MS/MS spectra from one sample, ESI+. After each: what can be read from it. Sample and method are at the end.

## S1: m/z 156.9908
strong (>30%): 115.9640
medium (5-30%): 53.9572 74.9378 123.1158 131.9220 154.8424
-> Likely inorganic or metal-containing ion. (p = 0.65). Elutes at 314 s.

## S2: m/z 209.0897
strong (>30%): 151.0476 [C5H8N2NaO2+] 152.0065
medium (5-30%): 70.1009 82.0267 [C2H5NNaO+] 108.0419 [C4H7NNaO+] 125.0319 [C3H6N2NaO2+] 125.0686 [C4H10N2NaO+]
-> Best ion formula, uncertain: C8H14N2NaO3+. (p = 0.57). Elutes at 342 s.

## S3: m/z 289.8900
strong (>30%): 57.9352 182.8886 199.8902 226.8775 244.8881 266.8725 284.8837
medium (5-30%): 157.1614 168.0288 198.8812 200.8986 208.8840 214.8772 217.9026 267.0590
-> Likely inorganic or metal-containing ion. (p = 0.80). Elutes at 360 s.

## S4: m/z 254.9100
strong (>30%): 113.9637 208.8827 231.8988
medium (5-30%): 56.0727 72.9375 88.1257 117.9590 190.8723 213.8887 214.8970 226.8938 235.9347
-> Likely inorganic or metal-containing ion. (p = 0.80). Elutes at 361 s.

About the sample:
Mass spectrometer: Q Exactive
Method: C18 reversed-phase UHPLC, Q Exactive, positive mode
Run type: blank
Data set: SEED - Rat Cecum
Tags: SEED, CMI, rat, cecum
